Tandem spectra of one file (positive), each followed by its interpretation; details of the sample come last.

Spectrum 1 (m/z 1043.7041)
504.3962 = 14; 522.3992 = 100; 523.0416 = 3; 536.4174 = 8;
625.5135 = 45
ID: Ion formula C52H105N2O14P2+; adduct and structure open. This scan alone may not settle the call. Much of the strong signal is not assigned to this ion. tR 7.8 min.

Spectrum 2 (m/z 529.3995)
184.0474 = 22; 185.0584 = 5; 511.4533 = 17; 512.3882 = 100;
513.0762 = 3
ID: Tentative composition C32H53N2O4+. This scan alone may not settle the call. Much of the strong signal is not assigned to this ion. tR 7.9 min.

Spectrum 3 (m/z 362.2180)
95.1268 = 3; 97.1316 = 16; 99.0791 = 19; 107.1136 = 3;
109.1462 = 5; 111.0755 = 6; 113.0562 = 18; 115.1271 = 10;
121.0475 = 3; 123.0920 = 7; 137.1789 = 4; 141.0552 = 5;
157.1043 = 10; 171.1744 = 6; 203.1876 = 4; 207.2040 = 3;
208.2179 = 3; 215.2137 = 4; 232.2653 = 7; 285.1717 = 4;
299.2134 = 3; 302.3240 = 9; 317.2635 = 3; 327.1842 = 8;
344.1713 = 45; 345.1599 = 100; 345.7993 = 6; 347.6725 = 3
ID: Ion formula C17H32NO7+; adduct and structure open. This scan alone may not settle the call. tR 7.9 min.

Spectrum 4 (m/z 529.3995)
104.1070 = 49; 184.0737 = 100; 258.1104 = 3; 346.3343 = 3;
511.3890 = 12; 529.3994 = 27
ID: Neutral losses: H2O to 511.3890. Formula candidates: C32H53N2O4+ 0.82; C25H58N2O7P+ 0.16. Top candidate: [M+H]+ of C32H52N2O4. Assuming C32H53N2O4+: fragment formulas: 511.3890 C32H51N2O3+, 104.1070 C5H14NO+. tR 7.9 min.

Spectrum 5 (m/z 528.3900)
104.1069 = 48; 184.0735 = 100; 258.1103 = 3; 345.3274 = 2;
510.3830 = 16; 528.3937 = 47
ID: By mass alone: 104.1069 C5H14NO+. Commonly read as 104.1069 (choline), though other structures fit. tR 7.9 min.

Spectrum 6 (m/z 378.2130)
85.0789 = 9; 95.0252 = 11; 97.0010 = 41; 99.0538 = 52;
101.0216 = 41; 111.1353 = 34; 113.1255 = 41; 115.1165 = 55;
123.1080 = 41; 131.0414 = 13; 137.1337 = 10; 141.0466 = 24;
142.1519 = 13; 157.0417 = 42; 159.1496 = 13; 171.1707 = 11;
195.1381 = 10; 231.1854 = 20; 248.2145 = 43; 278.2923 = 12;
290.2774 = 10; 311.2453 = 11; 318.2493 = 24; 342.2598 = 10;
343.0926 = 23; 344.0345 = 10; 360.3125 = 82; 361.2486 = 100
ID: Tentative composition C17H32NO8+. This scan alone may not settle the call. tR 8.0 min.

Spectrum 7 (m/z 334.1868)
91.0541 = 30 "C7H7+"; 95.0853 = 31 "C7H11+"; 97.0646 = 100 "C6H9O+"; 99.0438 = 51 "C5H7O2+";
101.0594 = 44 "C5H9O2+"; 113.0597 = 56 "C6H9O2+"; 113.0994 = 25; 115.0756 = 51 "C6H11O2+";
123.0813 = 35 "C8H11O+"; 131.0703 = 48 "C6H11O3+"; 153.0936 = 25; 160.9651 = 24;
169.0872 = 47; 169.8612 = 22; 215.1284 = 90 "C11H19O4+"; 233.1235 = 20
ID: Ion C15H28NO7+, likely [M+NH4]+ of C15H24O7; structure open. This scan alone may not settle the call. tR 8.1 min.

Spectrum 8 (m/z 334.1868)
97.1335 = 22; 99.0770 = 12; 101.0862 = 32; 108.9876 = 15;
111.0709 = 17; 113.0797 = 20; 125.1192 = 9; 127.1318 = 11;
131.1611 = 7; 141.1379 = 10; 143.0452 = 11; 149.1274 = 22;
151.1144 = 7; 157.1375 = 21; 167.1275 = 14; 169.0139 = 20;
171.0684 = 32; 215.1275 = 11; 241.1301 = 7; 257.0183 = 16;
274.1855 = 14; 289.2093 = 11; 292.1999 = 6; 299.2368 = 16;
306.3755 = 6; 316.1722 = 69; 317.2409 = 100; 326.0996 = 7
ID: Tentative composition C15H28NO7+. This scan alone may not settle the call. tR 8.1 min.

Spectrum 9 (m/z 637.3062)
337.0241 = 6 "C11H15O8P2+"; 393.0870 = 15 "C15H23O8P2+"; 469.1185 = 4 "C21H27O8P2+"; 525.1811 = 37 "C25H35O8P2+";
581.2433 = 100 "C29H43O8P2+"; 637.3067 = 13 "C33H51O8P2+ (precursor)"
ID: Tentative composition C33H51O8P2+. Another ion of the same compound would help confirm this. tR 8.1 min.

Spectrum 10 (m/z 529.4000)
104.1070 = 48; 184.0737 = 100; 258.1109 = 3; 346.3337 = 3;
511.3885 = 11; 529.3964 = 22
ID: Neutral losses: H2O to 511.3885. Formula candidates: C32H53N2O4+ 0.84; C25H58N2O7P+ 0.13. Top candidate: [M+H]+ of C32H52N2O4. Assuming C32H53N2O4+: fragment formulas: 511.3885 C32H51N2O3+, 104.1070 C5H14NO+. tR 8.1 min.

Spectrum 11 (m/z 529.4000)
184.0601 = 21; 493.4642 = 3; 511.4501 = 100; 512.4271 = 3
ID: Tentative composition C32H53N2O4+. This scan alone may not settle the call. Much of the strong signal is not assigned to this ion. tR 8.1 min.

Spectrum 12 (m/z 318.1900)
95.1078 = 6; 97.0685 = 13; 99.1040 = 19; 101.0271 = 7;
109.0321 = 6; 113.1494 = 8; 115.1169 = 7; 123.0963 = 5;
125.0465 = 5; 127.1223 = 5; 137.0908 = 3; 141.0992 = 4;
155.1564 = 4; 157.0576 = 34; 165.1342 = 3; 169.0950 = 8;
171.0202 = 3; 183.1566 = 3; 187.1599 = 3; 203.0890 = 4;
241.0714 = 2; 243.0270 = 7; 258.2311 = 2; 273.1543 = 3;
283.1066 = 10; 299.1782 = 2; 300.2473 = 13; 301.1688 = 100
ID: Ion formula C15H28NO6+; adduct and structure open. This scan alone may not settle the call. Much of the strong signal is not assigned to this ion. tR 8.1 min.

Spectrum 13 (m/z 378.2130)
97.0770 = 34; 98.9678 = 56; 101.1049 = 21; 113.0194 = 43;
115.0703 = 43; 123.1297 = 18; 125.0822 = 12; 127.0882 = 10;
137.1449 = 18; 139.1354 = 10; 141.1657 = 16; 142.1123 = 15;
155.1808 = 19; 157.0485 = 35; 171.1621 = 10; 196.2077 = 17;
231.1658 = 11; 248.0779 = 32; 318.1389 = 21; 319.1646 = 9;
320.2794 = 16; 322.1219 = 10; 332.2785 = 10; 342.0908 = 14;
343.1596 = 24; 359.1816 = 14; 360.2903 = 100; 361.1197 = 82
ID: Tentative composition C17H32NO8+. This scan alone may not settle the call. tR 8.2 min.

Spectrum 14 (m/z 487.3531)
109.1008 = 2; 155.0107 = 3; 265.7102 = 2; 315.3396 = 6;
346.3341 = 100 "C23H42N2+•"; 375.1733 = 2; 394.3371 = 2; 443.3204 = 11;
451.3787 = 2; 469.4046 = 9
ID: Tentative composition C29H47N2O4+. This scan alone may not settle the call. tR 8.2 min.

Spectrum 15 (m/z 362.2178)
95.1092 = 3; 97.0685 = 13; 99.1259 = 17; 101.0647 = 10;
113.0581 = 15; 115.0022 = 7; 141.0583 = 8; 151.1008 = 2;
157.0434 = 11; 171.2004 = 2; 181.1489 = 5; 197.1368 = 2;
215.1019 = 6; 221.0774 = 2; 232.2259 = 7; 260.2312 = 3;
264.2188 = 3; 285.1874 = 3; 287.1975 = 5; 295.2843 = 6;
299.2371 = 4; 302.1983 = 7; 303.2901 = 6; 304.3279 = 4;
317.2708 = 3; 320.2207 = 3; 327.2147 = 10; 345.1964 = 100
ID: Ion formula C17H32NO7+; adduct and structure open. This scan alone may not settle the call. tR 8.2 min.

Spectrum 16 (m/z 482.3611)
104.1070 = 100 "C5H14NO+"; 125.0001 = 4 "C2H6O4P+"; 184.0738 = 21 "C5H15NO4P+"; 482.3607 = 61 "C24H53NO6P+ (precursor)"
ID: Likely the lipid LPC O-16:0 (C24H52NO6P, [M+H]+). tR 8.3 min.

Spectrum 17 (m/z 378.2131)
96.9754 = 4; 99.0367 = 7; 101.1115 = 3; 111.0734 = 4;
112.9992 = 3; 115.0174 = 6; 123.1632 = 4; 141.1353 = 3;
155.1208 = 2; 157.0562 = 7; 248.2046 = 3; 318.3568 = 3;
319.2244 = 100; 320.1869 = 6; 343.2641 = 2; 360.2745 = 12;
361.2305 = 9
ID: Tentative composition C17H32NO8+. This scan alone may not settle the call. Much of the strong signal is not assigned to this ion. tR 8.3 min.

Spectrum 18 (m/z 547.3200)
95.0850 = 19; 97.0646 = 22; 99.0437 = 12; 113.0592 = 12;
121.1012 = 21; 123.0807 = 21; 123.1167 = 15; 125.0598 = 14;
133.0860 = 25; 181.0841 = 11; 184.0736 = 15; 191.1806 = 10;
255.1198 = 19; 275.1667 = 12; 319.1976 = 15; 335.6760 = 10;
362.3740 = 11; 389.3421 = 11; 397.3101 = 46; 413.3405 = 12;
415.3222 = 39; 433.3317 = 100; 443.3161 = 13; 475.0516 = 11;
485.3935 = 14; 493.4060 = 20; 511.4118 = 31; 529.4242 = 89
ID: By mass alone: 133.0860 C6H13O3+, 125.0598 C7H9O2+, 123.1167 C9H15+, 123.0807 C8H11O+, 121.1012 C9H13+, 95.0850 C7H11+. Commonly read as 133.0860 (polyethylene glycol unit), though other structures fit. tR 8.4 min.

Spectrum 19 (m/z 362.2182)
97.0647 = 30 "C6H9O+"; 99.0439 = 44 "C5H7O2+"; 101.0596 = 23 "C5H9O2+"; 109.0668 = 6;
111.0803 = 10 "C7H11O+"; 113.0598 = 22 "C6H9O2+"; 115.0754 = 16 "C6H11O2+"; 116.8417 = 5;
123.0802 = 15 "C8H11O+"; 131.0701 = 15 "C6H11O3+"; 141.0907 = 8 "C8H13O2+"; 157.0857 = 12 "C8H13O3+";
225.0135 = 5; 263.9596 = 5; 267.2733 = 4; 273.7562 = 6;
303.2173 = 100 "C16H31O5+"; 321.2286 = 26; 358.2134 = 6
ID: Ion C17H32NO7+, likely [M+NH4]+ of C17H28O7; structure open. This scan alone may not settle the call. tR 8.4 min.

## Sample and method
Organism or sample type: Homo sapiens
Instrument: LTQ Velos ETD
Clinical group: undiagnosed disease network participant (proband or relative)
Method: LC-MS/MS lipidomics, positive mode
Material: blood plasma
Dataset: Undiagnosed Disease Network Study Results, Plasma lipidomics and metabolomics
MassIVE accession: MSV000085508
